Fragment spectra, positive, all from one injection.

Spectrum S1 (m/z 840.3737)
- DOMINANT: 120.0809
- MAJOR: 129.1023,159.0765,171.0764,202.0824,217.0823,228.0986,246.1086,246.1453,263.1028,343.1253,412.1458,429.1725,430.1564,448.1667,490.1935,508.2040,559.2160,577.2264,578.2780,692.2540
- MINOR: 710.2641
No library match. No confident formula. Fragments with one fitting formula: 171.0764 C7H11N2O3+, 159.0765 C6H11N2O3+. RT 144 s.

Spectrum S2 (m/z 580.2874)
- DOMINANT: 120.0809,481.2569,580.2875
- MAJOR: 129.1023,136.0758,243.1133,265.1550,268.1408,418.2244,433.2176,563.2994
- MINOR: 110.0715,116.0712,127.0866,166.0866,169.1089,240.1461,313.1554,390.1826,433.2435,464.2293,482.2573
C29H38N7O6+; most likely C29H37N7O6 as [M+H]+. No structure assigned. This scan alone may not settle the call. RT 197 s.
Assigned peaks: 110.0715 C5H8N3+; 116.0712 C5H10NO2+; 127.0866 C6H11N2O+; 136.0758 C8H10NO+; 166.0866 C9H12NO2+; 169.1089 C7H13N4O+; 240.1461 C10H18N5O2+; 243.1133 C14H15N2O2+; 265.1550 C14H21N2O3+; 268.1408 C11H18N5O3+; 313.1554 C18H21N2O3+; 464.2293 C25H30N5O4+ loss of C4H8N2O2; 481.2569 C25H33N6O4+ loss of C4H5NO2; 580.2875 C29H38N7O6+ precursor
Structure candidates for C29H37N7O6 [M+H]+, most likely first: N=C(N)NCCCC(NC(=O)C1CCC(=O)N1)C(=O)NC(Cc1ccccc1)C(=O)NC(Cc1ccccc1)C(=O)O (in silico) 0.20; other 0.80

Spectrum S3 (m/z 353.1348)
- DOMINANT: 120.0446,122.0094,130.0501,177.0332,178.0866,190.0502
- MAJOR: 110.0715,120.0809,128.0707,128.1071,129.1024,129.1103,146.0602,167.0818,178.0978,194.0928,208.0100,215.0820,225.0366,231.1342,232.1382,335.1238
Ion formula probably C16H21N2O7+. This spectrum alone may not be enough to confirm it. RT 44 s.
Assigned peaks: 120.0446 C7H6NO+; 122.0094 C2H4NO5+; 128.0707 C6H10NO2+; 128.1071 C7H14NO+; 130.0501 C5H8NO3+; 146.0602 C9H8NO+; 167.0818 C8H11N2O2+ loss of C8H10O5; 178.0866 C10H12NO2+ loss of C6H9NO5; 190.0502 C10H8NO3+ loss of C6H13NO4; 215.0820 C12H11N2O2+ loss of C4H10O5; 335.1238 C16H19N2O6+ loss of H2O
Structure candidates for C16H20N2O7 [M+H]+, most likely first: Cc1cc2nc(C(=O)O)c(=O)n(CC(O)C(O)C(O)CO)c2cc1C 0.46; other 0.54

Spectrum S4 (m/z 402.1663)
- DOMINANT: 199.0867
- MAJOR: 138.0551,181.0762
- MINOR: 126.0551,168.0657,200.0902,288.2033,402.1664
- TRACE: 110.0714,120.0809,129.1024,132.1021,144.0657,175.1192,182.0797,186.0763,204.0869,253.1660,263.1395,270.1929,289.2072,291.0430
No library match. No confident formula. Precursor loses C8H13NO5 to 199.0867. Fragments with one fitting formula: 168.0657 C8H10NO3+, 138.0551 C7H8NO2+, 126.0551 C6H8NO2+. RT 129 s.

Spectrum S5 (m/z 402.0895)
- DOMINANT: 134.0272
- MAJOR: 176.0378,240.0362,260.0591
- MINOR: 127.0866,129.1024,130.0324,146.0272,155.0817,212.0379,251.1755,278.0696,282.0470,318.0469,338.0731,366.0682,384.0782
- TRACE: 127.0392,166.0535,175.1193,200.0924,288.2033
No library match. No confident formula. Precursor loses C6H10O5 to 240.0362. Fragments with one fitting formula: 155.0817 C7H11N2O2+, 127.0866 C6H11N2O+. RT 53 s.

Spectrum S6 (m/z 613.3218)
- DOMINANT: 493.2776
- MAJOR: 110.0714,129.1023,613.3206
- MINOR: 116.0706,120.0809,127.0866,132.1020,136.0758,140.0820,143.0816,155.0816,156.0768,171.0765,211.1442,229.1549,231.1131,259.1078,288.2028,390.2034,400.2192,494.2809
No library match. No confident formula. Fragments with one fitting formula: 171.0765 C7H11N2O3+, 156.0768 C6H10N3O2+, 155.0816 C7H11N2O2+, 143.0816 C6H11N2O2+, 140.0820 C6H10N3O+, 136.0758 C8H10NO+, 132.1020 C6H14NO2+, 127.0866 C6H11N2O+, 116.0706 C5H10NO2+, 110.0714 C5H8N3+. Often a marker: 110.0714 (histidine immonium); isomers are possible. RT 137 s.

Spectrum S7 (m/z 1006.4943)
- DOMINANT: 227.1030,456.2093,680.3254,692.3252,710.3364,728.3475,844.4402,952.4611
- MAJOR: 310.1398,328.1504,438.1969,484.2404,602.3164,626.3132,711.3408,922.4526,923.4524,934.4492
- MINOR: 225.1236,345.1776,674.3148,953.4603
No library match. No confident formula. Precursor loses 3 H2O to 952.4611, C6H10O5 to 844.4402. RT 113 s.

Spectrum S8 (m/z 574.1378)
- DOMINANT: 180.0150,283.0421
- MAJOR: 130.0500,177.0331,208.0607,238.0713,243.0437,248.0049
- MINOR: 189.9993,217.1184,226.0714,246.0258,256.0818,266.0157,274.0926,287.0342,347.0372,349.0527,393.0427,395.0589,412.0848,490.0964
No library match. No confident formula. Precursor loses C6H10O5 to 412.0848. Fragments with one fitting formula: 130.0500 C5H8NO3+. RT 47 s.

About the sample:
Species: Variovorax sp. OK212
Instrument: Q Exactive
Strain: Variovorax sp. OK212
Method: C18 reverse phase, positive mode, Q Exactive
Material: culture supernatant
Medium: R2A
Extract: methanol-water (1:1)
Dataset: Populus trees 153 microbial isolates
